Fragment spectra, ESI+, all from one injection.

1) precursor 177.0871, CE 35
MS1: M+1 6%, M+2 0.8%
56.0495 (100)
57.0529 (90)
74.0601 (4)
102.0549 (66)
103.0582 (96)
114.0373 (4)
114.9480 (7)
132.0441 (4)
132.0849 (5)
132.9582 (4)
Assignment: [M+H]+ of C6H12N2O4, probably Ethylenediaminediacetic acid, O=C(O)CNCCNCC(=O)O. Some main peaks are unassigned, so the spectrum may be mixed. tR 99 s.

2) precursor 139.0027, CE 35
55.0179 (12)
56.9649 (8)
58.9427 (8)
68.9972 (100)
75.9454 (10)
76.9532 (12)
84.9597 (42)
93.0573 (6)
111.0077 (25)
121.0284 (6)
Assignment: Tentative composition C6H3O4+. A better scan would help confirm this. tR 99 s.
Fragment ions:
  55.0179 C3H3O+ loss of C3O3
  68.9972 C3HO2+ loss of C3H2O2
  111.0077 C5H3O3+ loss of CO

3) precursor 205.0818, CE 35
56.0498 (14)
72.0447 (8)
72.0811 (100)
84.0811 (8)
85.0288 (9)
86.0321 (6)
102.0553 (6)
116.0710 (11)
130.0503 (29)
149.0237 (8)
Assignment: Ion C7H13N2O5+, likely [M+H]+ of C7H12N2O5; structure open. Likely class: Carboxylic acids and derivatives. The spectrum may be mixed. tR 98 s.
Fragment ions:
  56.0498 C3H6N+
  72.0447 C3H6NO+
  72.0811 C4H10N+
  84.0811 C5H10N+
  85.0288 C4H5O2+
  102.0553 C4H8NO2+
  116.0710 C5H10NO2+ loss of C2H3NO3
  130.0503 C5H8NO3+ loss of C2H5NO2

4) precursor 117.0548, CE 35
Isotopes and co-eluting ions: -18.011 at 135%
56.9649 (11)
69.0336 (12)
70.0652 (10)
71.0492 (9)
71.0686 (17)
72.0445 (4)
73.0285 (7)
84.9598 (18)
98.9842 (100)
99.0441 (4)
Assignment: Ion C5H9O3+, likely [M+H]+ of C5H8O3; structure open. Some main peaks are unassigned, so the spectrum may be mixed. tR 90 s.

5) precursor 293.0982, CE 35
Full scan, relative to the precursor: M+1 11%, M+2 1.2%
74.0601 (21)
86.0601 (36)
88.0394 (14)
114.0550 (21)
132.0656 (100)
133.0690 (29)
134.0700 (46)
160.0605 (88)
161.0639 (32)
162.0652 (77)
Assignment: [M+H]+ of C10H16N2O8, probably EDTA, O=C(O)CN(CCN(CC(=O)O)CC(=O)O)CC(=O)O. Likely class: Carboxylic acids and derivatives. tR 97 s.
Fragment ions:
  74.0601 C3H8NO+
  86.0601 C4H8NO+
  88.0394 C3H6NO2+
  114.0550 C5H8NO2+
  132.0656 C5H10NO3+
  160.0605 C6H10NO4+
Possible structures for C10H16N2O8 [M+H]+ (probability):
  0.77 EDTA, O=C(O)CN(CCN(CC(=O)O)CC(=O)O)CC(=O)O
  0.03 CC(N(CC(=O)O)CC(=O)O)N(CC(=O)O)CC(=O)O
  0.20 not listed

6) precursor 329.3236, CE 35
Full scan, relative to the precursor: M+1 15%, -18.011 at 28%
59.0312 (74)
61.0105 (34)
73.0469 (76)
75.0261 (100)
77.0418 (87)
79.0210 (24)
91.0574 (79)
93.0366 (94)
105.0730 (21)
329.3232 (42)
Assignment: Formula: undetermined. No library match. tR 85 s.

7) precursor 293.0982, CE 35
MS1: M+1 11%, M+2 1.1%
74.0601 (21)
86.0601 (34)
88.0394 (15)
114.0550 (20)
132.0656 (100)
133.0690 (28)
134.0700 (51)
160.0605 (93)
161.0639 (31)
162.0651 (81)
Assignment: [M+H]+ of C10H16N2O8, probably EDTA, O=C(O)CN(CCN(CC(=O)O)CC(=O)O)CC(=O)O. Likely class: Carboxylic acids and derivatives. tR 86 s.
Fragment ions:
  74.0601 C3H8NO+
  86.0601 C4H8NO+
  88.0394 C3H6NO2+
  114.0550 C5H8NO2+
  132.0656 C5H10NO3+
  160.0605 C6H10NO4+
Possible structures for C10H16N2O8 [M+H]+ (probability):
  0.77 EDTA, O=C(O)CN(CCN(CC(=O)O)CC(=O)O)CC(=O)O
  0.03 CC(N(CC(=O)O)CC(=O)O)N(CC(=O)O)CC(=O)O
  0.20 not listed

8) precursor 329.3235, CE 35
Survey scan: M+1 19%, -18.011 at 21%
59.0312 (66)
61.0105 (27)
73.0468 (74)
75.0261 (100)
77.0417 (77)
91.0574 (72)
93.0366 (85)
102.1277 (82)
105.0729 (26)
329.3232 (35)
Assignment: By mass alone: 102.1277 C6H16N+. Formula: undetermined. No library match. tR 100 s.

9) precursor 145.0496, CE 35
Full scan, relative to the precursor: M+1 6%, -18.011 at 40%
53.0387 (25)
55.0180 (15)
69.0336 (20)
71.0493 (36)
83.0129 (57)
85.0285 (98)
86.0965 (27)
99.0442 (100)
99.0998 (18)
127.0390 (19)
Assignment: Losses from the precursor: H2O to 127.0390, CH2O2 to 99.0442, C2H4O2 to 85.0285, C2H2O3 to 71.0493. By mass alone: 127.0390 C6H7O3+, 99.0442 C5H7O2+, 85.0285 C4H5O2+, 83.0129 C4H3O2+, 71.0493 C4H7O+, 69.0336 C4H5O+, 55.0180 C3H3O+, 53.0387 C4H5+. Formula: undetermined. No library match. tR 85 s.

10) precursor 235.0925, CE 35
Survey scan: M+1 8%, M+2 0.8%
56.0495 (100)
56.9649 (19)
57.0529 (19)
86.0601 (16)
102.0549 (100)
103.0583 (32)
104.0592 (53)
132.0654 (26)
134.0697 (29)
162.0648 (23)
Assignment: [M+H]+ of C8H14N2O6; best candidate, uncertain: Ethylenediaminetriacetic acid, O=C(O)CNCCN(CC(=O)O)CC(=O)O. Likely class: Carboxylic acids and derivatives. tR 90 s.
Fragment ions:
  56.0495 C3H6N+
  86.0601 C4H8NO+
  102.0549 C4H8NO2+
  132.0654 C5H10NO3+
Possible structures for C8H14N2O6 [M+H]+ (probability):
  0.60 Ethylenediaminetriacetic acid, O=C(O)CNCCN(CC(=O)O)CC(=O)O
  0.40 not listed

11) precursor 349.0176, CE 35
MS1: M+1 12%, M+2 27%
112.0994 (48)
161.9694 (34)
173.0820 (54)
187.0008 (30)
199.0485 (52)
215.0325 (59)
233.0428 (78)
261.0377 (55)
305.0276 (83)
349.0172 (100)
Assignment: Losses from the precursor: CO2 to 305.0276. Formula: undetermined. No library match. tR 92 s.

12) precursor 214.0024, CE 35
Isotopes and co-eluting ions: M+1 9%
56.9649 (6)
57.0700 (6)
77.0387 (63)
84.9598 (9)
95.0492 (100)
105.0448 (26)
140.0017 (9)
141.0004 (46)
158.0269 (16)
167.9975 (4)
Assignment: By mass alone: 105.0448 C6H5N2+. Formula: undetermined. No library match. tR 98 s.

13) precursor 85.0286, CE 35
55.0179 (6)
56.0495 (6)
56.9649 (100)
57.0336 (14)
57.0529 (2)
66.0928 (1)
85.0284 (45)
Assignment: The ion is C4H5O2+. A better scan would help confirm this. The spectrum may be mixed. tR 87 s.

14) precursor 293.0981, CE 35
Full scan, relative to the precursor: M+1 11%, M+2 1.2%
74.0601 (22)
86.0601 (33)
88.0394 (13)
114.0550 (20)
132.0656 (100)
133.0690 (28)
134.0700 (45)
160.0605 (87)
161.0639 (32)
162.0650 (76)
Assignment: [M+H]+ of C10H16N2O8, probably EDTA, O=C(O)CN(CCN(CC(=O)O)CC(=O)O)CC(=O)O. Likely class: Carboxylic acids and derivatives. tR 100 s.
Fragment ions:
  74.0601 C3H8NO+
  86.0601 C4H8NO+
  88.0394 C3H6NO2+
  114.0550 C5H8NO2+
  132.0656 C5H10NO3+
  160.0605 C6H10NO4+
Possible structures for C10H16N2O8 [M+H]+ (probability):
  0.77 EDTA, O=C(O)CN(CCN(CC(=O)O)CC(=O)O)CC(=O)O
  0.03 CC(N(CC(=O)O)CC(=O)O)N(CC(=O)O)CC(=O)O
  0.20 not listed

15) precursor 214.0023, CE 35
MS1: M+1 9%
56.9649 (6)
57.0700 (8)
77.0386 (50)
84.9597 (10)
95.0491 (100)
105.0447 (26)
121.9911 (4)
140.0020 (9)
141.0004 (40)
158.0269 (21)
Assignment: Losses from the precursor: C5H7NO3 to 84.9597. By mass alone: 105.0447 C6H5N2+. Formula: undetermined. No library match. tR 95 s.

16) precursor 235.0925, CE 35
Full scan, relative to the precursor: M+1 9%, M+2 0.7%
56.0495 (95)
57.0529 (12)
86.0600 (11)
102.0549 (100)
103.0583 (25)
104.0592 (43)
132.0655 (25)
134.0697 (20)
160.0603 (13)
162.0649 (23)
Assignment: [M+H]+ of C8H14N2O6; best candidate, uncertain: Ethylenediaminetriacetic acid, O=C(O)CNCCN(CC(=O)O)CC(=O)O. Likely class: Carboxylic acids and derivatives. tR 93 s.
Fragment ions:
  56.0495 C3H6N+
  86.0600 C4H8NO+
  102.0549 C4H8NO2+
  132.0655 C5H10NO3+
  160.0603 C6H10NO4+ loss of C2H5NO2
Possible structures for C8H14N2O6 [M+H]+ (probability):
  0.61 Ethylenediaminetriacetic acid, O=C(O)CNCCN(CC(=O)O)CC(=O)O
  0.39 not listed

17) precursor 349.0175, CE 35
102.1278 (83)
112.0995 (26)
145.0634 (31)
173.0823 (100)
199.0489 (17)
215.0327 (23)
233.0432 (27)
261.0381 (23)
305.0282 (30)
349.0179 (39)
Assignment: Losses from the precursor: CO2 to 305.0282. By mass alone: 102.1278 C6H16N+. Formula: undetermined. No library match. tR 94 s.

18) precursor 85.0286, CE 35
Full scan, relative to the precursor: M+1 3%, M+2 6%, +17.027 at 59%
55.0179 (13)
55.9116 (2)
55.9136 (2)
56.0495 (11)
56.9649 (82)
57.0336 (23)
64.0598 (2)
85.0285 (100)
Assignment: Ion C4H5O2+, likely [M+H]+ of C4H4O2; structure open. tR 84 s.

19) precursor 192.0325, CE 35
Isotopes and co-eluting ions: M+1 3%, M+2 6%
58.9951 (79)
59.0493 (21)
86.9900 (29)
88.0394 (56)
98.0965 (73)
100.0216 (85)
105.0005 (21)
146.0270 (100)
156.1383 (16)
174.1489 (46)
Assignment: [M+H]+ of C6H9NO4S; best candidate, uncertain: 2-methyl-1,3-thiazolidine-2,4-dicarboxylic acid, CC1(C(=O)O)NC(C(=O)O)CS1. Likely class: Carboxylic acids and derivatives. A better scan would help confirm this. tR 84 s.
Fragment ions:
  58.9951 C2H3S+
  59.0493 C3H7O+
  86.9900 C3H3OS+
  88.0394 C3H6NO2+
  100.0216 C4H6NS+ loss of C2H4O4
  105.0005 C3H5O2S+ loss of C3H5NO2
  146.0270 C5H8NO2S+ loss of CH2O2
Possible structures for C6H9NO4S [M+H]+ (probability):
  0.55 2-methyl-1,3-thiazolidine-2,4-dicarboxylic acid, CC1(C(=O)O)NC(C(=O)O)CS1
  0.06 2-(carboxymethyl)-1,3-thiazolidine-4-carboxylic acid, O=C(O)CC1NC(C(=O)O)CS1
  0.05 thiomorpholine-3,5-dicarboxylic acid, O=C(O)C1CSCC(C(=O)O)N1
  0.05 thiomorpholine-2,5-dicarboxylic acid, O=C(O)C1CSC(C(=O)O)CN1
  0.03 2-methyl-1,3-thiazolidine-2,5-dicarboxylic acid, CC1(C(=O)O)NCC(C(=O)O)S1
  0.26 not listed

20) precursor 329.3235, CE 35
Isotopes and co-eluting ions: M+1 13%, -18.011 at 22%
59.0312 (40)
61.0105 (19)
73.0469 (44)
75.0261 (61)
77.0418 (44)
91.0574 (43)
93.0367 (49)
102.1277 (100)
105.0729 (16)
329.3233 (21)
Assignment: By mass alone: 102.1277 C6H16N+. Formula: undetermined. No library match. tR 95 s.

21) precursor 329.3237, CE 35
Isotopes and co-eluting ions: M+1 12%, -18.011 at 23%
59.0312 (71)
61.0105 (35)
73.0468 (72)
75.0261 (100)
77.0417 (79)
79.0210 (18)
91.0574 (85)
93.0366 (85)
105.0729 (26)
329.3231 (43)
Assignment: Formula: undetermined. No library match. tR 91 s.

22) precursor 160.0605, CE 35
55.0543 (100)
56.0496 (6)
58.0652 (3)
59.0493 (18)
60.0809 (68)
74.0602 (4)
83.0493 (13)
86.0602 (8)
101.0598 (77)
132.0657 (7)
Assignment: Tentative composition C6H10NO4+. Possibly formed in the source. The spectrum may be mixed. tR 83 s.
Fragment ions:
  55.0543 C4H7+
  56.0496 C3H6N+
  59.0493 C3H7O+
  60.0809 C3H10N+ loss of C3O4
  83.0493 C5H7O+ loss of CH3NO3
  86.0602 C4H8NO+ loss of C2H2O3
  101.0598 C5H9O2+ loss of CHNO2
  132.0657 C5H10NO3+ loss of CO

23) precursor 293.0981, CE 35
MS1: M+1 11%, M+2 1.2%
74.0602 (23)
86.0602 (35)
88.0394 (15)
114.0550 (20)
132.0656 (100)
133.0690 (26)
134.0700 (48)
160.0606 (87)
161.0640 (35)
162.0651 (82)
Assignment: [M+H]+ of C10H16N2O8, probably EDTA, O=C(O)CN(CCN(CC(=O)O)CC(=O)O)CC(=O)O. Likely class: Carboxylic acids and derivatives. tR 88 s.
Fragment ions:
  74.0602 C3H8NO+
  86.0602 C4H8NO+
  88.0394 C3H6NO2+
  114.0550 C5H8NO2+
  132.0656 C5H10NO3+
  160.0606 C6H10NO4+
Possible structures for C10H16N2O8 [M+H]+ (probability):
  0.77 EDTA, O=C(O)CN(CCN(CC(=O)O)CC(=O)O)CC(=O)O
  0.03 CC(N(CC(=O)O)CC(=O)O)N(CC(=O)O)CC(=O)O
  0.20 not listed

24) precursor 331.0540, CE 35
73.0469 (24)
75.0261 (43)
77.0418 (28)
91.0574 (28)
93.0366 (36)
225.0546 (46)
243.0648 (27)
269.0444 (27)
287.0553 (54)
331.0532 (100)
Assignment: The ion is C10H16KN2O8+. Another ion of the same compound would help confirm this. Some main peaks are unassigned, so the spectrum may be mixed. tR 85 s.

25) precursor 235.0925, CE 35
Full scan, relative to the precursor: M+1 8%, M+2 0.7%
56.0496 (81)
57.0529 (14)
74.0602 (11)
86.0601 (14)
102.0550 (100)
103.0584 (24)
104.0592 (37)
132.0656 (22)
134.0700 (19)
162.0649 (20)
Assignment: [M+H]+ of C8H14N2O6; best candidate, uncertain: Ethylenediaminetriacetic acid, O=C(O)CNCCN(CC(=O)O)CC(=O)O. Likely class: Carboxylic acids and derivatives. tR 100 s.
Fragment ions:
  56.0496 C3H6N+
  74.0602 C3H8NO+
  86.0601 C4H8NO+
  102.0550 C4H8NO2+
  132.0656 C5H10NO3+
Possible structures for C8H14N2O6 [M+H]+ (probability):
  0.61 Ethylenediaminetriacetic acid, O=C(O)CNCCN(CC(=O)O)CC(=O)O
  0.39 not listed

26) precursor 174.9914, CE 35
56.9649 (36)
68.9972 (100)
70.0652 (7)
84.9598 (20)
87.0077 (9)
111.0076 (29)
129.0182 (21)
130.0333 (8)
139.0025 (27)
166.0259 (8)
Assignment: By mass alone: 129.0182 C5H5O4+, 111.0076 C5H3O3+, 87.0077 C3H3O3+. Formula: undetermined. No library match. tR 97 s.

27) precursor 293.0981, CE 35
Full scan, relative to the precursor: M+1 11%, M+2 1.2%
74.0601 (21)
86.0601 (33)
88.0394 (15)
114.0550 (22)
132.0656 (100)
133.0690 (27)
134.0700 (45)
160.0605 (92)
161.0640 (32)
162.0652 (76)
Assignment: [M+H]+ of C10H16N2O8, probably EDTA, O=C(O)CN(CCN(CC(=O)O)CC(=O)O)CC(=O)O. Likely class: Carboxylic acids and derivatives. tR 94 s.
Fragment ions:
  74.0601 C3H8NO+
  86.0601 C4H8NO+
  88.0394 C3H6NO2+
  114.0550 C5H8NO2+
  132.0656 C5H10NO3+
  160.0605 C6H10NO4+
Possible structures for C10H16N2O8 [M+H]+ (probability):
  0.77 EDTA, O=C(O)CN(CCN(CC(=O)O)CC(=O)O)CC(=O)O
  0.03 CC(N(CC(=O)O)CC(=O)O)N(CC(=O)O)CC(=O)O
  0.20 not listed

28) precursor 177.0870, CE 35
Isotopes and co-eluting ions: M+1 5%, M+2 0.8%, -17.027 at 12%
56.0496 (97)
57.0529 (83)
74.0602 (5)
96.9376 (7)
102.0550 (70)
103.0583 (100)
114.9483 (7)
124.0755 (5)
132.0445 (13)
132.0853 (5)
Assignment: The ion is C6H13N2O4+. Some main peaks are unassigned, so the spectrum may be mixed. tR 92 s.

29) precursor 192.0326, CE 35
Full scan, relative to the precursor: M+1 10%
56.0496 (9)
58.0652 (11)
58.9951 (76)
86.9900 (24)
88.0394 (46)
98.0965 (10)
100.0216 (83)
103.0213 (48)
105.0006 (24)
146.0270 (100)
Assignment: [M+H]+ of C6H9NO4S; best candidate, uncertain: 2-methyl-1,3-thiazolidine-2,4-dicarboxylic acid, CC1(C(=O)O)NC(C(=O)O)CS1. Likely class: Carboxylic acids and derivatives. tR 99 s.
Fragment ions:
  56.0496 C3H6N+
  58.0652 C3H8N+
  58.9951 C2H3S+
  86.9900 C3H3OS+
  88.0394 C3H6NO2+
  100.0216 C4H6NS+ loss of C2H4O4
  103.0213 C4H7OS+ loss of C2H3NO3
  105.0006 C3H5O2S+ loss of C3H5NO2
  146.0270 C5H8NO2S+ loss of CH2O2
Possible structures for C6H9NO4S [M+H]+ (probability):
  0.58 2-methyl-1,3-thiazolidine-2,4-dicarboxylic acid, CC1(C(=O)O)NC(C(=O)O)CS1
  0.06 2-(carboxymethyl)-1,3-thiazolidine-4-carboxylic acid, O=C(O)CC1NC(C(=O)O)CS1
  0.06 thiomorpholine-3,5-dicarboxylic acid, O=C(O)C1CSCC(C(=O)O)N1
  0.05 thiomorpholine-2,5-dicarboxylic acid, O=C(O)C1CSC(C(=O)O)CN1
  0.04 2-methyl-1,3-thiazolidine-2,5-dicarboxylic acid, CC1(C(=O)O)NCC(C(=O)O)S1
  0.21 not listed

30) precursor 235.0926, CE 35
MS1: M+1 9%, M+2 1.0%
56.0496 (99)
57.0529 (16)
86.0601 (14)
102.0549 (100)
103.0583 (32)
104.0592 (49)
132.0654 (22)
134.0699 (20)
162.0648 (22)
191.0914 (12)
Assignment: [M+H]+ of C8H14N2O6; best candidate, uncertain: Ethylenediaminetriacetic acid, O=C(O)CNCCN(CC(=O)O)CC(=O)O. Likely class: Carboxylic acids and derivatives. tR 96 s.
Fragment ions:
  56.0496 C3H6N+
  86.0601 C4H8NO+
  102.0549 C4H8NO2+
  132.0654 C5H10NO3+
Possible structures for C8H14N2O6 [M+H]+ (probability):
  0.61 Ethylenediaminetriacetic acid, O=C(O)CNCCN(CC(=O)O)CC(=O)O
  0.39 not listed

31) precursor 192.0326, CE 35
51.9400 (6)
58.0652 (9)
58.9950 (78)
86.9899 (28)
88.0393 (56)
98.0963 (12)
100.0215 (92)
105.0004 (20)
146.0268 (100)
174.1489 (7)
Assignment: [M+H]+ of C6H9NO4S; best candidate, uncertain: 2-methyl-1,3-thiazolidine-2,4-dicarboxylic acid, CC1(C(=O)O)NC(C(=O)O)CS1. Likely class: Carboxylic acids and derivatives. tR 95 s.
Fragment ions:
  58.0652 C3H8N+
  58.9950 C2H3S+
  86.9899 C3H3OS+
  88.0393 C3H6NO2+
  100.0215 C4H6NS+ loss of C2H4O4
  105.0004 C3H5O2S+ loss of C3H5NO2
  146.0268 C5H8NO2S+ loss of CH2O2
Possible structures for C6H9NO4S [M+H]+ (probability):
  0.60 2-methyl-1,3-thiazolidine-2,4-dicarboxylic acid, CC1(C(=O)O)NC(C(=O)O)CS1
  0.06 2-(carboxymethyl)-1,3-thiazolidine-4-carboxylic acid, O=C(O)CC1NC(C(=O)O)CS1
  0.06 thiomorpholine-3,5-dicarboxylic acid, O=C(O)C1CSCC(C(=O)O)N1
  0.05 thiomorpholine-2,5-dicarboxylic acid, O=C(O)C1CSC(C(=O)O)CN1
  0.04 2-methyl-1,3-thiazolidine-2,5-dicarboxylic acid, CC1(C(=O)O)NCC(C(=O)O)S1
  0.19 not listed

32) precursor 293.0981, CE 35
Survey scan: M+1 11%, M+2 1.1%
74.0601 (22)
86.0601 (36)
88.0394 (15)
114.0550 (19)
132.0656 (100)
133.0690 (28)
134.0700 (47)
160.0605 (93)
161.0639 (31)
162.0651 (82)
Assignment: [M+H]+ of C10H16N2O8, probably EDTA, O=C(O)CN(CCN(CC(=O)O)CC(=O)O)CC(=O)O. Likely class: Carboxylic acids and derivatives. tR 91 s.
Fragment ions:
  74.0601 C3H8NO+
  86.0601 C4H8NO+
  88.0394 C3H6NO2+
  114.0550 C5H8NO2+
  132.0656 C5H10NO3+
  160.0605 C6H10NO4+
Possible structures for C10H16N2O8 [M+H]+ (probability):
  0.77 EDTA, O=C(O)CN(CCN(CC(=O)O)CC(=O)O)CC(=O)O
  0.03 CC(N(CC(=O)O)CC(=O)O)N(CC(=O)O)CC(=O)O
  0.20 not listed

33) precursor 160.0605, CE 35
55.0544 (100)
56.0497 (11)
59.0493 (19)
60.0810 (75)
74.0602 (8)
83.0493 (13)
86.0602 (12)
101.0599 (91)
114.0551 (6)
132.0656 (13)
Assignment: Tentative composition C6H10NO4+. Possibly formed in the source. The spectrum may be mixed. tR 86 s.
Fragment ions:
  55.0544 C4H7+
  56.0497 C3H6N+
  59.0493 C3H7O+
  60.0810 C3H10N+ loss of C3O4
  74.0602 C3H8NO+ loss of C3H2O3
  83.0493 C5H7O+ loss of CH3NO3
  86.0602 C4H8NO+ loss of C2H2O3
  101.0599 C5H9O2+ loss of CHNO2
  114.0551 C5H8NO2+ loss of CH2O2
  132.0656 C5H10NO3+ loss of CO

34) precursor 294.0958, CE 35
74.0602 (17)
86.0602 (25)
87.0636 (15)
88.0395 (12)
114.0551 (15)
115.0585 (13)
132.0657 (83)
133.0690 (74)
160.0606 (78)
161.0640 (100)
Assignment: By mass alone: 160.0606 C6H10NO4+, 132.0657 C5H10NO3+, 114.0551 C5H8NO2+, 88.0395 C3H6NO2+, 86.0602 C4H8NO+, 74.0602 C3H8NO+. Formula: undetermined. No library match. The spectrum may be mixed. tR 89 s.

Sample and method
Mass spectrometer: Thermo Orbitrap ID-X tribrid
Run type: pooled QC
Sample metadata: chromatography: Reversed phase; Thermo Accucore C18 (100 2.1mm, 2.6um); material: Blood (plasma)
Data set: Metabolomics of COVID patients
Accession: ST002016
